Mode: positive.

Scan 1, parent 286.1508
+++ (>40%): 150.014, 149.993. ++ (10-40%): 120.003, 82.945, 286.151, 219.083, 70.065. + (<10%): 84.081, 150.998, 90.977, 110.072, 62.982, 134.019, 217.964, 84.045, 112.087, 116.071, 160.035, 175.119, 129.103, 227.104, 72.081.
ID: Best ion formula, uncertain: C11H20N5O4+. The call may need more than this one scan. Some main peaks are unassigned, so the spectrum may be mixed. Observed at 0.2 min.

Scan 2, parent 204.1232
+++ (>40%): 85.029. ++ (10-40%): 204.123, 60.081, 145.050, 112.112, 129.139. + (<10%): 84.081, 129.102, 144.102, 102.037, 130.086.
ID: Tentatively Acetylcarnitine, CC(=O)OC(CC(=O)O)C[N+](C)(C)C or a related isomer (C9H18NO4, [M]+). Confidence 0.70. Observed at 0.3 min.
Peak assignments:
m/z 60.081 C3H10N+ (loss of C6H8O4)
m/z 84.081 C5H10N+ (loss of C4H8O4)
m/z 85.029 C4H5O2+ (loss of C5H13NO2)
m/z 112.112 C7H14N+ (loss of C2H4O4)
m/z 145.050 C6H9O4+ (loss of C3H9N)
m/z 204.123 C9H18NO4+ precursor
Structure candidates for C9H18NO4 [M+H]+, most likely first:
Acetylcarnitine, CC(=O)OC(CC(=O)O)C[N+](C)(C)C (0.30)
not listed (0.70)

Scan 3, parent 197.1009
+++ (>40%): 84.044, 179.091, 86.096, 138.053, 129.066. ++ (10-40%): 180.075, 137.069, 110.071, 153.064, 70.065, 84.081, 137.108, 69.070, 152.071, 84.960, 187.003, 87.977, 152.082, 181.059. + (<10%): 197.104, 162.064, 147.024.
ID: [M+Na]+ of C6H14N4O2, probably Arginine, NC(N)=NCCCC(N)C(=O)O. Confidence 0.88. Observed at 0.3 min.
Peak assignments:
m/z 70.065 C4H8N+ (loss of C2H6N3NaO2)
m/z 84.044 C4H6NO+ (loss of C2H8N3NaO)
m/z 84.081 C5H10N+ (loss of CH4N3NaO2)
m/z 86.096 C5H12N+ (loss of CH2N3NaO2)
m/z 110.071 C5H8N3+ (loss of CH6NNaO2)
m/z 129.066 C5H9N2O2+ (loss of CH5N2Na)
m/z 137.069 C5H10N2NaO+ (loss of CH4N2O)
m/z 138.053 C5H9NNaO2+ (loss of CH5N3)
m/z 153.064 C5H10N2NaO2+ (loss of CH4N2)
m/z 179.091 C6H12N4NaO+ (loss of H2O)
m/z 180.075 C6H11N3NaO2+ (loss of NH3)
Structure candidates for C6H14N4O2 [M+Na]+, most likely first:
Arginine, NC(N)=NCCCC(N)C(=O)O (0.88)
not listed (0.12)

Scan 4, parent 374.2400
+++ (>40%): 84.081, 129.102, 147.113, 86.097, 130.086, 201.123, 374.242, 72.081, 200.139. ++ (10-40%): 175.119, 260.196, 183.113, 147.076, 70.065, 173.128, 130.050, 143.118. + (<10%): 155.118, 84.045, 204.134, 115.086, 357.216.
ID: Tentatively asparagylleucyllysine, CC(C)CC(NC(=O)C(N)CC(N)=O)C(=O)NC(CCCCN)C(=O)O or a related isomer (C16H31N5O5, [M+H]+). Confidence 0.51. Observed at 0.3 min.
Peak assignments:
m/z 70.065 C4H8N+
m/z 72.081 C4H10N+
m/z 84.045 C4H6NO+
m/z 84.081 C5H10N+
m/z 86.097 C5H12N+
m/z 115.086 C5H11N2O+
m/z 129.102 C6H13N2O+
m/z 130.050 C5H8NO3+
m/z 130.086 C6H12NO2+
m/z 143.118 C7H15N2O+
m/z 147.076 C5H11N2O3+
m/z 147.113 C6H15N2O2+
m/z 155.118 C8H15N2O+
m/z 173.128 C8H17N2O2+
m/z 175.119 C6H15N4O2+ (loss of C10H17NO3)
m/z 183.113 C9H15N2O2+ (loss of C7H17N3O3)
m/z 200.139 C9H18N3O2+ (loss of C7H14N2O3)
m/z 201.123 C9H17N2O3+ (loss of C7H15N3O2)
m/z 204.134 C8H18N3O3+ (loss of C8H14N2O2)
m/z 260.196 C12H26N3O3+ (loss of C4H6N2O2)
m/z 374.242 C16H32N5O5+ precursor
Structure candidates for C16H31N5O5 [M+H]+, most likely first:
asparagylleucyllysine, CC(C)CC(NC(=O)C(N)CC(N)=O)C(=O)NC(CCCCN)C(=O)O (0.21)
asparagylisoleucyllysine, CCC(C)C(NC(=O)C(N)CC(N)=O)C(=O)NC(CCCCN)C(=O)O (0.07)
not listed (0.72)

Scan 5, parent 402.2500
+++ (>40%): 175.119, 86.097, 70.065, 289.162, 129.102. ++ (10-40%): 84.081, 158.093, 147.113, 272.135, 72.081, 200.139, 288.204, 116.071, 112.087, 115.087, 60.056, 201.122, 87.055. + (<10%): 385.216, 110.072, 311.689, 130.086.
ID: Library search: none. Formula candidates: C21H32N5O3+, score 0.14. Low-mass fragments fit 147.113 C6H15N2O2+, 116.071 C5H10NO2+, 115.087 C5H11N2O+, 112.087 C5H10N3+, 87.055 C3H7N2O+, 86.097 C5H12N+, 84.081 C5H10N+, 72.081 C4H10N+, 70.065 C4H8N+. Observed at 0.4 min.

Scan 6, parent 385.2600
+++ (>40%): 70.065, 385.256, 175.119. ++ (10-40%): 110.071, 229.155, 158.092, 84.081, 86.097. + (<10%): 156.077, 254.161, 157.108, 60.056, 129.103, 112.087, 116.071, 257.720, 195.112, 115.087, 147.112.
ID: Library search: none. Formula candidates: C22H33N4O2+, score 0.20. Low-mass fragments fit 129.103 C6H13N2O+, 116.071 C5H10NO2+, 115.087 C5H11N2O+, 86.097 C5H12N+, 84.081 C5H10N+, 70.065 C4H8N+. Observed at 0.5 min.

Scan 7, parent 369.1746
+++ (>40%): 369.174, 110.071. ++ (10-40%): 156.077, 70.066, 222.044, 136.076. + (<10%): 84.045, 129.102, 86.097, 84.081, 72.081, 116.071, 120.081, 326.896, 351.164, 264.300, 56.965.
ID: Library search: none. Formula: undetermined. Losses from the precursor: H2O to 351.164. Low-mass fragments fit 120.081 C8H10N+, 116.071 C5H10NO2+, 86.097 C5H12N+, 84.081 C5H10N+, 84.045 C4H6NO+, 72.081 C4H10N+, 70.066 C4H8N+. Observed at 0.5 min.

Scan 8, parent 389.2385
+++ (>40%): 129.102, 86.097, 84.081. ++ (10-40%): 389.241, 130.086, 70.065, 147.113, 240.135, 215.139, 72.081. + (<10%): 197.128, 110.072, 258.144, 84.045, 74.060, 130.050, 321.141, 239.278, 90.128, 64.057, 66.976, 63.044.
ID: Tentatively glutamylleucyllysine, CC(C)CC(NC(=O)C(N)CCC(=O)O)C(=O)NC(CCCCN)C(=O)O or a related isomer (C17H32N4O6, [M+H]+). Class: Polypeptides. Confidence 0.52. Observed at 0.6 min.
Peak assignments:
m/z 63.044 C2H7O2+
m/z 70.065 C4H8N+
m/z 72.081 C4H10N+
m/z 74.060 C3H8NO+
m/z 84.045 C4H6NO+
m/z 84.081 C5H10N+
m/z 86.097 C5H12N+
m/z 110.072 C5H8N3+
m/z 129.102 C6H13N2O+
m/z 130.050 C5H8NO3+
m/z 130.086 C6H12NO2+
m/z 147.113 C6H15N2O2+
m/z 197.128 C10H17N2O2+ (loss of C7H16N2O4)
m/z 215.139 C10H19N2O3+ (loss of C7H14N2O3)
m/z 240.135 C11H18N3O3+ (loss of C6H15NO3)
m/z 258.144 C11H20N3O4+ (loss of C6H13NO2)
m/z 389.241 C17H33N4O6+ precursor
Structure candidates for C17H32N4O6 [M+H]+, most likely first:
glutamylleucyllysine, CC(C)CC(NC(=O)C(N)CCC(=O)O)C(=O)NC(CCCCN)C(=O)O (0.21)
leucylglutamyllysine, CC(C)CC(N)C(=O)NC(CCC(=O)O)C(=O)NC(CCCCN)C(=O)O (0.09)
glutamylisoleucyllysine, CCC(C)C(NC(=O)C(N)CCC(=O)O)C(=O)NC(CCCCN)C(=O)O (0.06)
IEK, CCC(C)C(N)C(=O)NC(CCC(=O)O)C(=O)NC(CCCCN)C(=O)O (0.04)
not listed (0.60)

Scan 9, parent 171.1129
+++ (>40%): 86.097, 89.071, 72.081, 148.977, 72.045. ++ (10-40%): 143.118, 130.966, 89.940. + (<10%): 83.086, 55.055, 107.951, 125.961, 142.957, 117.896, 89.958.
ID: Likely formula C8H14N2O2 ([M+H]+, ion C8H15N2O2+). Confidence 0.72. Observed at 0.6 min.
Peak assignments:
m/z 55.055 C4H7+ (loss of C4H8N2O2)
m/z 72.045 C3H6NO+ (loss of C5H9NO)
m/z 72.081 C4H10N+ (loss of C4H5NO2)
m/z 83.086 C6H11+ (loss of C2H4N2O2)
m/z 86.097 C5H12N+ (loss of C3H3NO2)
m/z 89.071 C3H9N2O+ (loss of C5H6O)
m/z 143.118 C7H15N2O+ (loss of CO)
Structure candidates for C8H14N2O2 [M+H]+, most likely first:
2-methyl-5-propan-2-yl-2,5-dihydropyrazine-3,6-diol, CC1N=C(O)C(C(C)C)N=C1O (0.06)
3-(2-methylpropyl)piperazine-2,5-dione, CC(C)CC1NC(=O)CNC1=O (0.04)
not listed (0.90)

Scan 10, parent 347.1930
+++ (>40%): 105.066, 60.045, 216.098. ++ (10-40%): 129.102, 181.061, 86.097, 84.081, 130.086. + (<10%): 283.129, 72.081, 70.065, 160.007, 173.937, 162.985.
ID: Likely formula C14H26N4O6 ([M+H]+, ion C14H27N4O6+). This scan alone may not settle the call. Confidence 0.80. Observed at 0.6 min.
Peak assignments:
m/z 60.045 C2H6NO+
m/z 70.065 C4H8N+
m/z 72.081 C4H10N+
m/z 84.081 C5H10N+
m/z 86.097 C5H12N+
m/z 105.066 C3H9N2O2+
m/z 129.102 C6H13N2O+
m/z 130.086 C6H12NO2+
m/z 181.061 C8H9N2O3+ (loss of C6H18N2O3)
m/z 216.098 C8H14N3O4+ (loss of C6H13NO2)
m/z 283.129 C13H19N2O5+ (loss of CH8N2O)
Structure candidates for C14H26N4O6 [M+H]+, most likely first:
Ser-Gln-Ile, CCC(C)C(NC(=O)C(CCC(N)=O)NC(=O)C(N)CO)C(=O)O (0.10)
Ser-Gln-Leu, CC(C)CC(NC(=O)C(CCC(N)=O)NC(=O)C(N)CO)C(=O)O (0.07)
not listed (0.83)

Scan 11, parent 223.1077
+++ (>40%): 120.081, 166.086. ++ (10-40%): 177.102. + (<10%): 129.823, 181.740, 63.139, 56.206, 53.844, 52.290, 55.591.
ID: Glycyl-phenylalanine, NCC(=O)NC(Cc1ccccc1)C(=O)O or a close isomer (C11H14N2O3, [M+H]+). Confidence 0.93. Observed at 0.8 min.
Peak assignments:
m/z 120.081 C8H10N+ (loss of C3H5NO3)
m/z 166.086 C9H12NO2+ (loss of C2H3NO)
m/z 177.102 C10H13N2O+ (loss of CH2O2)
Structure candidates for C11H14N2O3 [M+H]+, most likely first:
Glycyl-phenylalanine, NCC(=O)NC(Cc1ccccc1)C(=O)O (0.93)
not listed (0.07)

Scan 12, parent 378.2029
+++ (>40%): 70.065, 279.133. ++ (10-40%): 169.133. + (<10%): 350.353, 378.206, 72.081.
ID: Tentatively Val-Pro-Tyr, CC(C)C(N)C(=O)N1CCCC1C(=O)NC(Cc1ccc(O)cc1)C(=O)O or a related isomer (C19H27N3O5, [M+H]+). Confidence 0.67. Observed at 1.9 min.
Peak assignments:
m/z 70.065 C4H8N+
m/z 72.081 C4H10N+
m/z 169.133 C9H17N2O+
m/z 279.133 C14H19N2O4+ (loss of C5H9NO)
m/z 378.206 C19H28N3O5+ precursor
Structure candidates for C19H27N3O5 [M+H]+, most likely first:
Val-Pro-Tyr, CC(C)C(N)C(=O)N1CCCC1C(=O)NC(Cc1ccc(O)cc1)C(=O)O (0.67)
not listed (0.33)

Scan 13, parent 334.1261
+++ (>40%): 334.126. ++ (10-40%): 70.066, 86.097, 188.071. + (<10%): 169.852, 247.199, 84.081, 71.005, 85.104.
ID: Best ion formula, uncertain: C15H21NNaO6+. Confidence 0.50. Observed at 2.2 min.
Peak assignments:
m/z 70.066 C4H8N+
m/z 84.081 C5H10N+
m/z 86.097 C5H12N+
m/z 188.071 C11H10NO2+ (loss of C4H11NaO4)
m/z 334.126 C15H21NNaO6+ precursor

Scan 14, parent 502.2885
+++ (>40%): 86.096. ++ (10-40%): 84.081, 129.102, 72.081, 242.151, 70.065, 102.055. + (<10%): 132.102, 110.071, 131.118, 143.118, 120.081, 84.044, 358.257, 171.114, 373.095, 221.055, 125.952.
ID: Best ion formula, uncertain: C22H40N5O8+. Confidence 0.68. Observed at 2.5 min.
Peak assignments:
m/z 70.065 C4H8N+
m/z 72.081 C4H10N+
m/z 84.044 C4H6NO+
m/z 84.081 C5H10N+
m/z 86.096 C5H12N+
m/z 102.055 C4H8NO2+
m/z 110.071 C5H8N3+
m/z 120.081 C8H10N+
m/z 129.102 C6H13N2O+
m/z 131.118 C6H15N2O+
m/z 132.102 C6H14NO2+
m/z 143.118 C7H15N2O+
m/z 171.114 C8H15N2O2+
m/z 221.055 C10H9N2O4+

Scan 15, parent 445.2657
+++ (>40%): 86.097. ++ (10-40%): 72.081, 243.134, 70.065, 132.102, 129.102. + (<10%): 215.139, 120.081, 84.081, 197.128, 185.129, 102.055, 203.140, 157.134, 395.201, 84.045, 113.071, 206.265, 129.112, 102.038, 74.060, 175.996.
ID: Likely formula C20H36N4O7 ([M+H]+, ion C20H37N4O7+). Confidence 0.83. Observed at 2.6 min.
Peak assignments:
m/z 70.065 C4H8N+
m/z 72.081 C4H10N+
m/z 84.081 C5H10N+
m/z 86.097 C5H12N+
m/z 102.055 C4H8NO2+
m/z 120.081 C8H10N+
m/z 129.102 C6H13N2O+
m/z 132.102 C6H14NO2+
m/z 157.134 C8H17N2O+
m/z 185.129 C9H17N2O2+
m/z 197.128 C10H17N2O2+
m/z 203.140 C9H19N2O3+
m/z 215.139 C10H19N2O3+
m/z 243.134 C11H19N2O4+

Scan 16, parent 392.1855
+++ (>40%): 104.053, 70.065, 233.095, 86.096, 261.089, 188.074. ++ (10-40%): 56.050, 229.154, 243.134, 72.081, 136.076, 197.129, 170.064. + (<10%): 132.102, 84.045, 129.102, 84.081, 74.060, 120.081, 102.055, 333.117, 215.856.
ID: Tentatively Met-Glu-Leu, CSCCC(N)C(=O)NC(CCC(=O)O)C(=O)NC(CC(C)C)C(=O)O or a related isomer (C16H29N3O6S, [M+H]+). Confidence 0.51. Observed at 2.6 min.
Peak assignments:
m/z 56.050 C3H6N+
m/z 70.065 C4H8N+
m/z 72.081 C4H10N+
m/z 74.060 C3H8NO+
m/z 84.045 C4H6NO+
m/z 84.081 C5H10N+
m/z 86.096 C5H12N+
m/z 102.055 C4H8NO2+
m/z 104.053 C4H10NS+
m/z 120.081 C8H10N+
m/z 129.102 C6H13N2O+
m/z 132.102 C6H14NO2+
m/z 136.076 C8H10NO+
m/z 170.064 C8H12NOS+
m/z 188.074 C8H14NO2S+
m/z 197.129 C10H17N2O2+ (loss of C6H13NO4S)
m/z 229.154 C11H21N2O3+ (loss of C5H9NO3S)
m/z 233.095 C9H17N2O3S+ (loss of C7H13NO3)
m/z 243.134 C11H19N2O4+ (loss of C5H11NO2S)
m/z 261.089 C10H17N2O4S+ (loss of C6H13NO2)
Structure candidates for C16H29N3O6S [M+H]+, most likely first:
Met-Glu-Leu, CSCCC(N)C(=O)NC(CCC(=O)O)C(=O)NC(CC(C)C)C(=O)O (0.08)
Met-Glu-Ile, CCC(C)C(NC(=O)C(CCC(=O)O)NC(=O)C(N)CCSC)C(=O)O (0.06)
not listed (0.86)

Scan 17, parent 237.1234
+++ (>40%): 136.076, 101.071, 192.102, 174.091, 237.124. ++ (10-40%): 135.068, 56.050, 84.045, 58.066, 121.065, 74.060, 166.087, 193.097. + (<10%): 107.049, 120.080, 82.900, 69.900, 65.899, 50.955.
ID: Best ion formula, uncertain: C12H17N2O3+. The call may need more than this one scan. Confidence 0.57. Observed at 2.7 min.
Peak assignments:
m/z 56.050 C3H6N+ (loss of C9H11NO3)
m/z 58.066 C3H8N+ (loss of C9H9NO3)
m/z 74.060 C3H8NO+ (loss of C9H9NO2)
m/z 84.045 C4H6NO+ (loss of C8H11NO2)
m/z 101.071 C4H9N2O+ (loss of C8H8O2)
m/z 107.049 C7H7O+ (loss of C5H10N2O2)
m/z 120.080 C8H10N+ (loss of C4H7NO3)
m/z 121.065 C8H9O+ (loss of C4H8N2O2)
m/z 135.068 C8H9NO+•
m/z 136.076 C8H10NO+ (loss of C4H7NO2)
m/z 166.087 C9H12NO2+ (loss of C3H5NO)
m/z 174.091 C11H12NO+ (loss of CH5NO2)
m/z 192.102 C11H14NO2+ (loss of CH3NO)
m/z 193.097 C10H13N2O2+ (loss of C2H4O)
m/z 237.124 C12H17N2O3+ precursor

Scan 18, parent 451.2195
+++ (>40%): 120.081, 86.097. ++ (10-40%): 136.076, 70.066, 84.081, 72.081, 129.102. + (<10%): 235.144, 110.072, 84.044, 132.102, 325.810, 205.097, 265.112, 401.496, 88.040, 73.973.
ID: Likely formula C21H30N4O7 ([M+H]+, ion C21H31N4O7+). This scan alone may not settle the call. Confidence 0.92. Observed at 2.8 min.
Peak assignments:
m/z 70.066 C4H8N+
m/z 72.081 C4H10N+
m/z 84.044 C4H6NO+
m/z 84.081 C5H10N+
m/z 86.097 C5H12N+
m/z 88.040 C3H6NO2+
m/z 110.072 C5H8N3+
m/z 120.081 C8H10N+
m/z 129.102 C6H13N2O+
m/z 132.102 C6H14NO2+
m/z 136.076 C8H10NO+
m/z 205.097 C11H13N2O2+
m/z 235.144 C13H19N2O2+
Structure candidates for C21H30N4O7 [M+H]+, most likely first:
CCC(C)C(NC(=O)C(CC(=O)O)NC(=O)CNC(=O)C(N)Cc1ccccc1)C(=O)O (in silico) (0.10)
CC(C)CC(NC(=O)C(CC(=O)O)NC(=O)CNC(=O)C(N)Cc1ccccc1)C(=O)O (in silico) (0.03)
not listed (0.87)

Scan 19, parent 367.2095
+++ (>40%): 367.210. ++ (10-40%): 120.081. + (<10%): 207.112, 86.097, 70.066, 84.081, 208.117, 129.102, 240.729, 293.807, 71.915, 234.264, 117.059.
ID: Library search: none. Formula: undetermined. Low-mass fragments fit 129.102 C6H13N2O+, 120.081 C8H10N+, 86.097 C5H12N+, 84.081 C5H10N+, 70.066 C4H8N+. Observed at 2.9 min.

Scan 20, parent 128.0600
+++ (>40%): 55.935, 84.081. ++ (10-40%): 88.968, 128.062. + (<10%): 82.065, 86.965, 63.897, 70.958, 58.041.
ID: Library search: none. Formula: undetermined. Low-mass fragments fit 82.065 C5H8N+. Observed at 3.0 min.

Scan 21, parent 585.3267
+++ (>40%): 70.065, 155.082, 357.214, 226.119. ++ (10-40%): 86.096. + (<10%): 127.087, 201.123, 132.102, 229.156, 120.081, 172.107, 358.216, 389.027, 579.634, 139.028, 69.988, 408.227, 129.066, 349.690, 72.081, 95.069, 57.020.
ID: Likely formula C26H44N6O9 ([M+H]+, ion C26H45N6O9+). Class: Polypeptides. Confidence 0.89. Observed at 3.0 min.
Peak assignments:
m/z 70.065 C4H8N+
m/z 72.081 C4H10N+
m/z 86.096 C5H12N+
m/z 120.081 C8H10N+
m/z 127.087 C6H11N2O+
m/z 129.066 C5H9N2O2+
m/z 132.102 C6H14NO2+
m/z 155.082 C7H11N2O2+
m/z 201.123 C9H17N2O3+
m/z 226.119 C10H16N3O3+
m/z 229.156 C11H21N2O3+
m/z 408.227 C24H30N3O3+ (loss of C2H15N3O6)

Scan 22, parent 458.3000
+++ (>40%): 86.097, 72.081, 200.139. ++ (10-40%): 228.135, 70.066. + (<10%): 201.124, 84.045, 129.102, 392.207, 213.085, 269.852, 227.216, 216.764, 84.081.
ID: Likely formula C21H39N5O6 ([M+H]+, ion C21H40N5O6+). This scan alone may not settle the call. Confidence 0.82. Observed at 3.1 min.
Peak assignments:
m/z 70.066 C4H8N+
m/z 72.081 C4H10N+
m/z 84.045 C4H6NO+
m/z 84.081 C5H10N+
m/z 86.097 C5H12N+
m/z 129.102 C6H13N2O+
m/z 200.139 C9H18N3O2+
m/z 201.124 C9H17N2O3+
m/z 228.135 C10H18N3O3+

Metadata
Sample origin: Rattus
Mass spectrometer: Q Exactive
Preparation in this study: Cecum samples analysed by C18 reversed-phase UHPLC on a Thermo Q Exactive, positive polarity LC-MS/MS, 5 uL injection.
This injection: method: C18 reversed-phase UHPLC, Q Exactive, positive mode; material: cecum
Title: SEED - Rat Cecum
